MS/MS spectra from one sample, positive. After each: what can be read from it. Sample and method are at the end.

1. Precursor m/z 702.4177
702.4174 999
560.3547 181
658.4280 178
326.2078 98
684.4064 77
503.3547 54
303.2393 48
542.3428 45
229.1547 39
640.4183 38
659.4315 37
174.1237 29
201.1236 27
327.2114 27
Precursor loses H2O to 684.4064, CO2 to 658.4280. Fragments with one fitting formula: 174.1237 C7H16N3O2+. Retention 146 s.

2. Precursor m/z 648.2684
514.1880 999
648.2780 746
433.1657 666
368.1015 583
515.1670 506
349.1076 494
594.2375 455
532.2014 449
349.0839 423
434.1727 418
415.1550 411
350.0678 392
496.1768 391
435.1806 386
Candidate ion formulas, none certain: C36H39N3NaO7+, score 0.24. Precursor loses 3 H2O to 594.2375. Retention 145 s.

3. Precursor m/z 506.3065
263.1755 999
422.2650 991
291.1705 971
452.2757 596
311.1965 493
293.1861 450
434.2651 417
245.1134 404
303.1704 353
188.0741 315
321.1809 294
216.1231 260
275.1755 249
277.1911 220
Precursor loses 3 H2O to 452.2757. Retention 149 s.

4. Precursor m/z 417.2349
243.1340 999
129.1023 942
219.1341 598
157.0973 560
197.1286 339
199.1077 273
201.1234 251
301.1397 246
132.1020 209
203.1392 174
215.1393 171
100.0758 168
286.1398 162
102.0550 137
Tentative composition C18H33N4O7+. Retention 142 s.

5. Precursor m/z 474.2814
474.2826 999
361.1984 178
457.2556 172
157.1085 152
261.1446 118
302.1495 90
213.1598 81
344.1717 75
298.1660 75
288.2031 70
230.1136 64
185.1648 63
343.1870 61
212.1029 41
Precursor loses NH3 to 457.2556. Fragments with one fitting formula: 157.1085 C6H13N4O+. Retention 152 s.

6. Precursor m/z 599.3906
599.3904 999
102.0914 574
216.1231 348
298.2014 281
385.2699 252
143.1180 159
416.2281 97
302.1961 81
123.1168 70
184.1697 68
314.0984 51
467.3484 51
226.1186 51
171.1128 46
Candidate ion formulas, none certain: C31H55N2O9+, score 0.56. Fragments with one fitting formula: 171.1128 C8H15N2O2+, 143.1180 C7H15N2O+, 123.1168 C9H15+, 102.0914 C5H12NO+. Retention 144 s.

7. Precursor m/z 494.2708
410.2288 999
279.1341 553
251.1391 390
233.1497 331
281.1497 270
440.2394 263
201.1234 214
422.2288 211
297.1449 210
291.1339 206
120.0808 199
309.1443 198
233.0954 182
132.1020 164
Precursor loses 3 H2O to 440.2394. Fragments with one fitting formula: 132.1020 C6H14NO2+, 120.0808 C8H10N+. Possible markers: 120.0808 (phenylalanine immonium). Retention 152 s.

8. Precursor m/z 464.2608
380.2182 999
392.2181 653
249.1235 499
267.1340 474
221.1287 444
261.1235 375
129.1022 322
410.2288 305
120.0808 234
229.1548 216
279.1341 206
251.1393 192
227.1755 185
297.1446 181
Precursor loses 3 H2O to 410.2288. Fragments with one fitting formula: 129.1022 C6H13N2O+, 120.0808 C8H10N+. Possible markers: 120.0808 (phenylalanine immonium). Retention 147 s.

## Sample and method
Mass spectrometer: Q Exactive
Preparation in this study: Strains grown 14 days at 28 C on solid ISP-2 in 96-deep-well plates, extracted with methanol by sonication, dried, redissolved in 50% methanol. Kinetex C18 UHPLC, Q Exactive, positive mode DDA.
Sample: run type: pooled QC; method: C18 reversed phase, positive mode DDA, Q Exactive
Study: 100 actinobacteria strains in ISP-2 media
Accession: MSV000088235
